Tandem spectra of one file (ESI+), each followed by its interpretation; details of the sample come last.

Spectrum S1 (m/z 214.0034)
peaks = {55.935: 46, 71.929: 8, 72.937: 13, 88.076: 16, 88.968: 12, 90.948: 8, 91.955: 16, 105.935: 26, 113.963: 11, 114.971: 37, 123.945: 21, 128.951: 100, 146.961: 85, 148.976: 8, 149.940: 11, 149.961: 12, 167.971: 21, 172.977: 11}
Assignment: Likely inorganic or metal-containing ion. Observed at 5.7 min.

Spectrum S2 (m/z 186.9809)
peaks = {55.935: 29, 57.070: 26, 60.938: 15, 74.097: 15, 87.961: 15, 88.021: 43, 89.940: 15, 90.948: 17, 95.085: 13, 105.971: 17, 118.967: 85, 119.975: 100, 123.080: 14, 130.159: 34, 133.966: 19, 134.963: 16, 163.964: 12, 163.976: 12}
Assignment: Likely inorganic or metal-containing ion. Observed at 5.7 min.

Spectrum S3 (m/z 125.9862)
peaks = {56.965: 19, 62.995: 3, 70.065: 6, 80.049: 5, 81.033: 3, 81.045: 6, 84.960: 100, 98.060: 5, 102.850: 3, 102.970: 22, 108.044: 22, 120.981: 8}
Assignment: Reads as calcium adduct ion (CaC3H4NO2+). Observed at 5.8 min.

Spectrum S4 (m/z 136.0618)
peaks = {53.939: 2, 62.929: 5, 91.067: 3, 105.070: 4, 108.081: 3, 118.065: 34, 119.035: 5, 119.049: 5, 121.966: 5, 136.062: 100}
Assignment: Best ion formula, uncertain: C5H6N5+. Observed at 5.6 min.

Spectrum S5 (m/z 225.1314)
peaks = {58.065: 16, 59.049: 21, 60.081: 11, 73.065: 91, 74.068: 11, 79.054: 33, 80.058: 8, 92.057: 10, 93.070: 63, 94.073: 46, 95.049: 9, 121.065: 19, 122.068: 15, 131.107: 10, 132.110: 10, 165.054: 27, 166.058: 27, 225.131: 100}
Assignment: Neutral losses: C3H9N to 166.058. By mass alone: 131.107 C7H15O2+, 121.065 C8H9O+, 95.049 C6H7O+, 93.070 C7H9+, 79.054 C6H7+, 73.065 C4H9O+, 60.081 C3H10N+, 59.049 C3H7O+, 58.065 C3H8N+. No confident formula. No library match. Observed at 5.6 min.

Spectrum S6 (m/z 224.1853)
peaks = {57.034: (5, "C3H5O+ loss of C7H21NO3"), 58.065: 22, 59.049: (16, "C3H7O+ loss of C7H19NO3"), 60.081: 12, 73.065: (59, "C4H9O+ loss of C6H17NO3"), 79.054: (32, "C6H7+ loss of C4H19NO4"), 93.070: (100, "C7H9+ loss of C3H17NO4"), 95.049: (15, "C6H7O+ loss of C4H19NO3"), 103.054: 5, 105.044: 4, 113.963: 5, 117.091: 4, 119.049: 7, 121.065: 34, 131.106: (10, "C7H15O2+ loss of C3H11NO2"), 159.969: 4, 165.054: 55, 207.158: (6, "C10H23O4+ loss of NH3")}
Assignment: Best ion formula, uncertain: C10H26NO4+. Observed at 5.6 min.

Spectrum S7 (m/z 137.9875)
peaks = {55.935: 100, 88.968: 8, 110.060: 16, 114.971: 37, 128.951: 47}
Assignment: Likely inorganic or metal-containing ion. Observed at 5.8 min.

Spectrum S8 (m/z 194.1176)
peaks = {58.065: (33, "C3H8N+ loss of C8H8O2"), 59.049: (10, "C3H7O+ loss of C8H9NO"), 59.968: 6, 76.942: 5, 90.939: 5, 98.915: 5, 107.049: (17, "C7H7O+ loss of C4H9NO"), 110.053: 5, 135.044: (97, "C8H7O2+ loss of C3H9N"), 148.111: (8, "C10H14N+ loss of CH2O2"), 154.900: 6, 194.117: (100, "precursor")}
Assignment: [M]+ of C11H16NO2; best candidate, uncertain: (4-carboxyphenyl)methyl-trimethylazanium, C[N+](C)(C)Cc1ccc(C(=O)O)cc1. Observed at 5.8 min.
Candidates for C11H16NO2 [M]+, with the chance of each: (4-carboxyphenyl)methyl-trimethylazanium, C[N+](C)(C)Cc1ccc(C(=O)O)cc1: 0.55; (3-carboxyphenyl)methyl-trimethylazanium, C[N+](C)(C)Cc1cccc(C(=O)O)c1: 0.06; something else: 0.39

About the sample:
MS platform: Q Exactive
Sample metadata: run type: blank
Dataset: BAAT knockout mouse metabolome
Tags: Mouse, bile acid, BAAT
MassIVE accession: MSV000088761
